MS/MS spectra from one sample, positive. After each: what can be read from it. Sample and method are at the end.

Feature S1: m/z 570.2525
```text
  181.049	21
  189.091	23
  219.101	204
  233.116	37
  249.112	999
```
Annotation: Unknown. It comes off at 2.4 min.

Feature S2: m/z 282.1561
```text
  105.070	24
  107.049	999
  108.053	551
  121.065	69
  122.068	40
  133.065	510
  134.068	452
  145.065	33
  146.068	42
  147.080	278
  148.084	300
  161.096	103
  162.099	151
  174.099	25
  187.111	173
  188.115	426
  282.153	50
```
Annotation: Tentative composition C19H21O2+. The selected precursor is its M+1 isotope peak. It comes off at 2.9 min.

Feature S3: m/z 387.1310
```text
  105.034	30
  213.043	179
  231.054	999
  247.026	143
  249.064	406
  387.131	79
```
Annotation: No confident match or formula. It comes off at 2.2 min.

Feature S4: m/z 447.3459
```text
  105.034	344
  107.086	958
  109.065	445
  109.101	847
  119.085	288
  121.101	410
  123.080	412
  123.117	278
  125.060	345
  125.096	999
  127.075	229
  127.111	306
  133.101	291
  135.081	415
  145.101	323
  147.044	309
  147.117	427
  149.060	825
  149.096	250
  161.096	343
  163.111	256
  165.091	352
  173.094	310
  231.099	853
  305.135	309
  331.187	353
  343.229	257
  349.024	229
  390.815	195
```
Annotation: By mass alone: 163.111 C11H15O+, 149.096 C10H13O+, 147.117 C11H15+, 145.101 C11H13+, 135.081 C9H11O+, 133.101 C10H13+, 127.111 C8H15O+, 127.075 C7H11O2+, 125.096 C8H13O+, 125.060 C7H9O2+, 123.117 C9H15+, 123.080 C8H11O+, 119.085 C9H11+, 109.101 C8H13+, 109.065 C7H9O+, 107.086 C8H11+. It comes off at 4.3 min.

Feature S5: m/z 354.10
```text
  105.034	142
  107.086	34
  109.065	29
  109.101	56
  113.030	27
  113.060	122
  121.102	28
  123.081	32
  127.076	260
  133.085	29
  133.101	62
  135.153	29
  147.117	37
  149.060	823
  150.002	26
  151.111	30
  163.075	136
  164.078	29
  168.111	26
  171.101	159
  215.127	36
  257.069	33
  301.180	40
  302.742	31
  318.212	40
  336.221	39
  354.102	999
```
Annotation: By mass alone: 171.101 C9H15O3+, 133.101 C10H13+, 127.076 C7H11O2+, 113.060 C6H9O2+, 109.101 C8H13+. It comes off at 4.2 min.

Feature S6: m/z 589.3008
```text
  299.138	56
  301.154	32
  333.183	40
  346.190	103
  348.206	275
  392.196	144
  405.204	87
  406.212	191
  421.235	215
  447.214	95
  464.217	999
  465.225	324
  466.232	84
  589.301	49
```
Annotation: Not annotated. It comes off at 3.7 min.

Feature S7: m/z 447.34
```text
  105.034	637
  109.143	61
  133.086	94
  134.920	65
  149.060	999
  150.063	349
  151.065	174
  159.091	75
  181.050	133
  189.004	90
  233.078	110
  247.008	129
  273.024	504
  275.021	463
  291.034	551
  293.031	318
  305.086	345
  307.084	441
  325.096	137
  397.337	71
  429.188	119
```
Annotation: By mass alone: 159.091 C10H11N2+, 133.086 C6H13O3+. It comes off at 2.8 min.

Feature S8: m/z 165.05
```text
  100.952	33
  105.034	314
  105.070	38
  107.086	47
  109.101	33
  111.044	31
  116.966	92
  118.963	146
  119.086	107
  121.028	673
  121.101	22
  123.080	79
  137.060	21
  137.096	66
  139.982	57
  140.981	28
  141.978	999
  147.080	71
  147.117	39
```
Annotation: No annotation. It comes off at 2.3 min.

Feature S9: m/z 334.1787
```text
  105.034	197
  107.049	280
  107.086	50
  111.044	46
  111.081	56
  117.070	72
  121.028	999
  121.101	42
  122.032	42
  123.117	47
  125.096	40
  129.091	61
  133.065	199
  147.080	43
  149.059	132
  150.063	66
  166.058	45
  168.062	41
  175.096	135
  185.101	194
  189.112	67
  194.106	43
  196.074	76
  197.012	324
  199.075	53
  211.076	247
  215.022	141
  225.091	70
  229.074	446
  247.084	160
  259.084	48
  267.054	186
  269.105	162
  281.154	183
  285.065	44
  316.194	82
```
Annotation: By mass alone: 129.091 C7H13O2+, 117.070 C9H9+, 111.081 C7H11O+, 107.049 C7H7O+. It comes off at 4.1 min.

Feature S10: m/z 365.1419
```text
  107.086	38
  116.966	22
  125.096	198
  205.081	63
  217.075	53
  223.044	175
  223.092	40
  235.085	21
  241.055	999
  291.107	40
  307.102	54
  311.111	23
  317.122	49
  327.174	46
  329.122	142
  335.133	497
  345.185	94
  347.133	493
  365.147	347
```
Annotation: By mass alone: 125.096 C8H13O+. It comes off at 2.2 min.

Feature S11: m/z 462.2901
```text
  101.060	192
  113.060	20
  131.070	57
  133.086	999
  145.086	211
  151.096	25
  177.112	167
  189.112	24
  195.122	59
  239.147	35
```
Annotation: By mass alone: 145.086 C7H13O3+, 133.086 C6H13O3+, 131.070 C6H11O3+, 101.060 C5H9O2+. Commonly read as 133.086 (polyethylene glycol unit), though other structures fit. It comes off at 2.2 min.

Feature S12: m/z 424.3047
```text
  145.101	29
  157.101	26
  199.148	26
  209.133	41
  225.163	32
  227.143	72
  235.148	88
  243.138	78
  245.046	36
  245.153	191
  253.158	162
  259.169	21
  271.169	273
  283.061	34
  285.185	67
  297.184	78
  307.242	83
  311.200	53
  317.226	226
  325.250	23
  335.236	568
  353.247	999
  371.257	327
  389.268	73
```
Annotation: Unassigned. It comes off at 4.0 min.

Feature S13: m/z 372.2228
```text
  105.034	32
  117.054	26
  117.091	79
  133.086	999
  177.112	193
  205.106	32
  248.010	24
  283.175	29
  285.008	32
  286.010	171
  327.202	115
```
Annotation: By mass alone: 133.086 C6H13O3+, 117.091 C6H13O2+. Commonly read as 133.086 (polyethylene glycol unit), though other structures fit. It comes off at 2.3 min.

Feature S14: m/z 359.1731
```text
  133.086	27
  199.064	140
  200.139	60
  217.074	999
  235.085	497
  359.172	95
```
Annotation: Reads as metal adduct ion. It comes off at 2.3 min.

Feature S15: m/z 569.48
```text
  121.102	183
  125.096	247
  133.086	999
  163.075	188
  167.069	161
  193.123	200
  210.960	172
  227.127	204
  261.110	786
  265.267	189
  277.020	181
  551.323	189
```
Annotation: By mass alone: 133.086 C6H13O3+, 125.096 C8H13O+. Commonly read as 133.086 (polyethylene glycol unit), though other structures fit. It comes off at 3.5 min.

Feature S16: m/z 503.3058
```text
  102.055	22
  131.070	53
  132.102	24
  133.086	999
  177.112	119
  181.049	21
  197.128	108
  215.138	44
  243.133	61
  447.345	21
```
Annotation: By mass alone: 133.086 C6H13O3+, 131.070 C6H11O3+. Commonly read as 133.086 (polyethylene glycol unit), though other structures fit. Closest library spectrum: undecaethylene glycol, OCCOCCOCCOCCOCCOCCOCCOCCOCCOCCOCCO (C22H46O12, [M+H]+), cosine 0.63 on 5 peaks; too weak to name it. It comes off at 2.5 min.

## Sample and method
The study covers: Homo sapiens, Felis catus
MS platform: qExactive
Method: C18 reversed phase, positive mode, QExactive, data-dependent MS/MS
Extract: 70% methanol swab extract
Study: Fermentation Festival Samples GNPS
Tags: Fermentation
